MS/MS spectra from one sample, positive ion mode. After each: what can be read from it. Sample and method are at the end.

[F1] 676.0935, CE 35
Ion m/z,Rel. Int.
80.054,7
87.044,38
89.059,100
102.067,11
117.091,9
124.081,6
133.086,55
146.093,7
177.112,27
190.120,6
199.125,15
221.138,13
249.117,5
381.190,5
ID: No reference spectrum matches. Formula: undetermined. Fragments with one fitting formula: 133.086 C6H13O3+, 117.091 C6H13O2+, 89.059 C4H9O2+, 87.044 C4H7O2+. Commonly read as 133.086 (polyethylene glycol unit), 89.059 (polyethylene glycol unit), though other structures fit. The spectrum may be mixed. It comes off at 1.3 min.

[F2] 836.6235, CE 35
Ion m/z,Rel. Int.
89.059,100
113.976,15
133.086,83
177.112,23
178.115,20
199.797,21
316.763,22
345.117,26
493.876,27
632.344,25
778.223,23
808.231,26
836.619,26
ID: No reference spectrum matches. Formula: undetermined. Fragments with one fitting formula: 133.086 C6H13O3+, 89.059 C4H9O2+. Commonly read as 133.086 (polyethylene glycol unit), 89.059 (polyethylene glycol unit), though other structures fit. It comes off at 1.2 min.

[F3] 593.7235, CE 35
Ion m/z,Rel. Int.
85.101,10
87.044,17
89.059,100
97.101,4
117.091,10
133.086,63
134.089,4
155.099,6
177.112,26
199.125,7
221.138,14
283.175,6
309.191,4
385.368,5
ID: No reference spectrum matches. Formula: undetermined. Fragments with one fitting formula: 133.086 C6H13O3+, 117.091 C6H13O2+, 89.059 C4H9O2+, 87.044 C4H7O2+, 85.101 C6H13+. Commonly read as 133.086 (polyethylene glycol unit), 89.059 (polyethylene glycol unit), though other structures fit. It comes off at 1.1 min.

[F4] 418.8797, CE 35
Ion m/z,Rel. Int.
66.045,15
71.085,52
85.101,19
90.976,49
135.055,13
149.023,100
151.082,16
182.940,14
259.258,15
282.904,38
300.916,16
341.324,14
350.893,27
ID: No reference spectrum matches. Formula: undetermined. Fragments with one fitting formula: 85.101 C6H13+, 71.085 C5H11+. The spectrum may be mixed. It comes off at 1.1 min.

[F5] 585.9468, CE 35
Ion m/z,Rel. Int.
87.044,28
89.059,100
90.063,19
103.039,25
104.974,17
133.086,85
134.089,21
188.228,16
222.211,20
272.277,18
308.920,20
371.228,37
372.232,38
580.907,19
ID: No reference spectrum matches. Formula: undetermined. Fragments with one fitting formula: 133.086 C6H13O3+, 103.039 C4H7O3+, 89.059 C4H9O2+, 87.044 C4H7O2+. Commonly read as 133.086 (polyethylene glycol unit), 89.059 (polyethylene glycol unit), though other structures fit. It comes off at 0.9 min.

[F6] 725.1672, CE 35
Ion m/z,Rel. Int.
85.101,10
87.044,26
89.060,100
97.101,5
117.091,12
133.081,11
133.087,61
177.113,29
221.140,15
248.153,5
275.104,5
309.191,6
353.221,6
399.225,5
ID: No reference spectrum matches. Formula: undetermined. Fragments with one fitting formula: 87.044 C4H7O2+, 85.101 C6H13+. It comes off at 1.0 min.

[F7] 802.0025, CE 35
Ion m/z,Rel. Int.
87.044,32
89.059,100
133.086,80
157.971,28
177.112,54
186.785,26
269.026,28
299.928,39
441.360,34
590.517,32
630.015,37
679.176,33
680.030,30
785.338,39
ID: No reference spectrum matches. Formula: undetermined. Fragments with one fitting formula: 133.086 C6H13O3+, 89.059 C4H9O2+, 87.044 C4H7O2+. Commonly read as 133.086 (polyethylene glycol unit), 89.059 (polyethylene glycol unit), though other structures fit. It comes off at 1.3 min.

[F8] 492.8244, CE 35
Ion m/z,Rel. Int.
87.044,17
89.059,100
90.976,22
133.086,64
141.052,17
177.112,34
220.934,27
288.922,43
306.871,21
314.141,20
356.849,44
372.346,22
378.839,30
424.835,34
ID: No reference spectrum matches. Formula: undetermined. Fragments with one fitting formula: 133.086 C6H13O3+, 89.059 C4H9O2+, 87.044 C4H7O2+. Commonly read as 133.086 (polyethylene glycol unit), 89.059 (polyethylene glycol unit), though other structures fit. The spectrum may be mixed. It comes off at 1.0 min.

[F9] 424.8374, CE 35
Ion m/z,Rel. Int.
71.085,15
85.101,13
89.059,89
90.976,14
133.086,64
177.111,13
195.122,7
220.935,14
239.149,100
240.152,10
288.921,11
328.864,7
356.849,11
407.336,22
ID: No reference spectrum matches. Formula: undetermined. Fragments with one fitting formula: 133.086 C6H13O3+, 89.059 C4H9O2+, 85.101 C6H13+, 71.085 C5H11+. Commonly read as 133.086 (polyethylene glycol unit), 89.059 (polyethylene glycol unit), though other structures fit. The spectrum may be mixed. It comes off at 0.9 min.

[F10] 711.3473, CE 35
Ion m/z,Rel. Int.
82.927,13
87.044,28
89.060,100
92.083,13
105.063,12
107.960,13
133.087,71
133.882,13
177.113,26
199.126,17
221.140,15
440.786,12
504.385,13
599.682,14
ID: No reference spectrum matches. Formula: undetermined. Fragments with one fitting formula: 89.060 C4H9O2+, 87.044 C4H7O2+. Commonly read as 89.060 (polyethylene glycol unit), though other structures fit. It comes off at 1.3 min.

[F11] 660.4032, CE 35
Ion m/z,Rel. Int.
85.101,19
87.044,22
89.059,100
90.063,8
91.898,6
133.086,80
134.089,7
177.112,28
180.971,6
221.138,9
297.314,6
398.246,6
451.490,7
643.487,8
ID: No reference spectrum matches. Formula: undetermined. Fragments with one fitting formula: 133.086 C6H13O3+, 89.059 C4H9O2+, 87.044 C4H7O2+, 85.101 C6H13+. Commonly read as 133.086 (polyethylene glycol unit), 89.059 (polyethylene glycol unit), though other structures fit. It comes off at 1.2 min.

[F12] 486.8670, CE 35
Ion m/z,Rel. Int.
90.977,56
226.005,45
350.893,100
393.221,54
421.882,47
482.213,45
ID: Reads as inorganic or metal-containing ion. This scan alone may not settle the call. The spectrum may be mixed. It comes off at 0.9 min.

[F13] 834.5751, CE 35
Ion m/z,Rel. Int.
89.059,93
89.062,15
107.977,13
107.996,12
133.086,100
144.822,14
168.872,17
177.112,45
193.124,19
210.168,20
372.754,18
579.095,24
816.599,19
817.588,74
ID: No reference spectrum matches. Formula: undetermined. Fragments with one fitting formula: 133.086 C6H13O3+, 89.059 C4H9O2+. Commonly read as 133.086 (polyethylene glycol unit), 89.059 (polyethylene glycol unit), though other structures fit. The spectrum may be mixed. It comes off at 1.1 min.

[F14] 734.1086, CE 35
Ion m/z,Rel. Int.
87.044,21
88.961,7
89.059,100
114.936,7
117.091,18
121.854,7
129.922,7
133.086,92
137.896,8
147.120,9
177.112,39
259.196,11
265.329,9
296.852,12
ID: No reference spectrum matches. Formula: undetermined. Fragments with one fitting formula: 133.086 C6H13O3+, 117.091 C6H13O2+, 89.059 C4H9O2+, 87.044 C4H7O2+. Commonly read as 133.086 (polyethylene glycol unit), 89.059 (polyethylene glycol unit), though other structures fit. It comes off at 1.2 min.

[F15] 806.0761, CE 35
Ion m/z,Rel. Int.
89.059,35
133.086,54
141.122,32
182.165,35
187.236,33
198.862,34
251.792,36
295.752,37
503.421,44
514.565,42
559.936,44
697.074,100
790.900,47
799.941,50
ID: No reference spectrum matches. Formula: undetermined. Fragments with one fitting formula: 133.086 C6H13O3+, 89.059 C4H9O2+. Commonly read as 133.086 (polyethylene glycol unit), 89.059 (polyethylene glycol unit), though other structures fit. It comes off at 1.2 min.

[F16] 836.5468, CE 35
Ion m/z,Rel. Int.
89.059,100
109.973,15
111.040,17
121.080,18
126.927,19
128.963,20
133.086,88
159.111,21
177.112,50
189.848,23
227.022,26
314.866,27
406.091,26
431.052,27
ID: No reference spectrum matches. Formula: undetermined. Fragments with one fitting formula: 133.086 C6H13O3+, 89.059 C4H9O2+. Commonly read as 133.086 (polyethylene glycol unit), 89.059 (polyethylene glycol unit), though other structures fit. It comes off at 1.2 min.

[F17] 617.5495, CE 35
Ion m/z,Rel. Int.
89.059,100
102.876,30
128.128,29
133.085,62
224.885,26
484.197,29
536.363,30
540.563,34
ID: Best ion formula, uncertain: C40H73O4+. It comes off at 1.1 min.
Chance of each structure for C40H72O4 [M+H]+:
- CCC(C)(C)CCOCCOCCOCCOC1CCC2(C)C(=CCC3C2CCC2(C)C(C(C)CCCC(C)C)CCC32)C1 11%
- CC(C)CCCC(C)C1CCC2C3CC=C4CC(OCCOCCOCCOCCC(C)C(C)C)CCC4(C)C3CCC12C 6%
- 3,4,5-tri(undecoxy)benzaldehyde, CCCCCCCCCCCOc1cc(C=O)cc(OCCCCCCCCCCC)c1OCCCCCCCCCCC 5%
- not listed 78%

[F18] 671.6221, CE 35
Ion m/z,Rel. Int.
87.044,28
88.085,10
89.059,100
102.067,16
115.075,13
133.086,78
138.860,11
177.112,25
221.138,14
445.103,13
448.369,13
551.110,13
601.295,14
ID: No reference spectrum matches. Formula: undetermined. Fragments with one fitting formula: 133.086 C6H13O3+, 115.075 C6H11O2+, 89.059 C4H9O2+, 87.044 C4H7O2+. Commonly read as 133.086 (polyethylene glycol unit), 89.059 (polyethylene glycol unit), though other structures fit. The spectrum may be mixed. It comes off at 1.3 min.

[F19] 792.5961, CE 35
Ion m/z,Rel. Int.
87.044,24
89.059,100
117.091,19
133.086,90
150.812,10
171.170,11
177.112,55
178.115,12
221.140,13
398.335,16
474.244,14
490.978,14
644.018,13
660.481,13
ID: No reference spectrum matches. Formula: undetermined. Fragments with one fitting formula: 133.086 C6H13O3+, 117.091 C6H13O2+, 89.059 C4H9O2+, 87.044 C4H7O2+. Commonly read as 133.086 (polyethylene glycol unit), 89.059 (polyethylene glycol unit), though other structures fit. It comes off at 1.0 min.

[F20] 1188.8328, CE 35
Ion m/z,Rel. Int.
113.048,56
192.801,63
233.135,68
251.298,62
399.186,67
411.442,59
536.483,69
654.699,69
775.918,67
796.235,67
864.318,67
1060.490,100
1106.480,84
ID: Ion C61H110N11O12+, likely [M+H]+ of C61H109N11O12; structure open. Much of the strong signal is not assigned to this ion. It comes off at 1.2 min.

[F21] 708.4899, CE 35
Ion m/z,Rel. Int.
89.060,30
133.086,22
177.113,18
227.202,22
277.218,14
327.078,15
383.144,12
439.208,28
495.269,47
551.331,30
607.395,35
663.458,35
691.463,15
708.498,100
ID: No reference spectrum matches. Formula: undetermined. Losses from the precursor: NH3 to 691.463. Fragments with one fitting formula: 133.086 C6H13O3+. Commonly read as 133.086 (polyethylene glycol unit), though other structures fit. It comes off at 1.2 min.

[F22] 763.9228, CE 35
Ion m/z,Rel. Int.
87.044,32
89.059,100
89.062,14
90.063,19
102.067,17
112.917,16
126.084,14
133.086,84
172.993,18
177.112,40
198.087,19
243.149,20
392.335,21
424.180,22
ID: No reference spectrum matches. Formula: undetermined. Fragments with one fitting formula: 133.086 C6H13O3+, 89.059 C4H9O2+, 87.044 C4H7O2+. Commonly read as 133.086 (polyethylene glycol unit), 89.059 (polyethylene glycol unit), though other structures fit. It comes off at 1.3 min.

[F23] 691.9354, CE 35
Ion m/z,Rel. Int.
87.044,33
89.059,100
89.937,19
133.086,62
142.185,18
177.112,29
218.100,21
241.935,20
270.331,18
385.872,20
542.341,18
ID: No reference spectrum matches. Formula: undetermined. Fragments with one fitting formula: 133.086 C6H13O3+, 89.059 C4H9O2+, 87.044 C4H7O2+. Commonly read as 133.086 (polyethylene glycol unit), 89.059 (polyethylene glycol unit), though other structures fit. It comes off at 1.3 min.

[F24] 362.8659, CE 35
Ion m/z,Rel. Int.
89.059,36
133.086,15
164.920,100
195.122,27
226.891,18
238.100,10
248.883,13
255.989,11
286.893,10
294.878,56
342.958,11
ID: Reads as inorganic or metal-containing ion. The spectrum may be mixed. It comes off at 1.0 min.

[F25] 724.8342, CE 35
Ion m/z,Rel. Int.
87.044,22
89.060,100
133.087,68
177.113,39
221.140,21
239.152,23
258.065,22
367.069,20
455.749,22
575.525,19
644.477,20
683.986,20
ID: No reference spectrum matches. Formula: undetermined. Fragments with one fitting formula: 89.060 C4H9O2+, 87.044 C4H7O2+. Commonly read as 89.060 (polyethylene glycol unit), though other structures fit. It comes off at 1.0 min.

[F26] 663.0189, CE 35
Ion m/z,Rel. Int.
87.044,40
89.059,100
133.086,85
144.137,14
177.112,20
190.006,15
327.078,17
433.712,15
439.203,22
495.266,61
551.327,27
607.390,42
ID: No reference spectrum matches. Formula: undetermined. Fragments with one fitting formula: 133.086 C6H13O3+, 89.059 C4H9O2+, 87.044 C4H7O2+. Commonly read as 133.086 (polyethylene glycol unit), 89.059 (polyethylene glycol unit), though other structures fit. It comes off at 1.3 min.

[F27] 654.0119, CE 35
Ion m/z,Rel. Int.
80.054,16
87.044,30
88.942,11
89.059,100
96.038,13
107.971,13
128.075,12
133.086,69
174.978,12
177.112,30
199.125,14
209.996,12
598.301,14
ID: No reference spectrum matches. Formula: undetermined. Fragments with one fitting formula: 133.086 C6H13O3+, 89.059 C4H9O2+, 87.044 C4H7O2+. Commonly read as 133.086 (polyethylene glycol unit), 89.059 (polyethylene glycol unit), though other structures fit. The spectrum may be mixed. It comes off at 1.3 min.

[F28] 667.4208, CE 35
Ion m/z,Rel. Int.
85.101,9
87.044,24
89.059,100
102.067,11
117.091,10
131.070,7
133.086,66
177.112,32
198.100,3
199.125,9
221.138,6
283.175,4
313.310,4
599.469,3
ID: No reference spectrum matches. Tentative formulas, best first: C40H59O8+ 0.54. Top candidate: [M+H]+ of C40H58O8. If C40H59O8+: main product ions: 313.310 C20H41O2+, 131.070 C6H11O3+, 117.091 C6H13O2+, 87.044 C4H7O2+, 85.101 C6H13+. It comes off at 1.3 min.

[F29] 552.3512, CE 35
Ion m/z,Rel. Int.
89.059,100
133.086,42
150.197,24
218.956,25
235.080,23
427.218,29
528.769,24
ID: Best ion formula, uncertain: C30H50NO8+. This scan alone may not settle the call. The spectrum may be mixed. It comes off at 1.1 min.
Peak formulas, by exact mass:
- 427.218 = C21H33NO8+•
- 235.080 = C9H15O7+

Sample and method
Organism: Homo sapiens
MS platform: Obitrap ID-X Tribrid
Study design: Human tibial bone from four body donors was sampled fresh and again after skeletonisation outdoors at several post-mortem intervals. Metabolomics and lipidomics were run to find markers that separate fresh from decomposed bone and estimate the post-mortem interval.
Sample: method: reversed-phase C18, positive ESI, lipidomics; material: tibial bone; clinical group: deceased body donor; decomposition stage: Fresh; time: 2-10 days (fresh, pre-placement)
Data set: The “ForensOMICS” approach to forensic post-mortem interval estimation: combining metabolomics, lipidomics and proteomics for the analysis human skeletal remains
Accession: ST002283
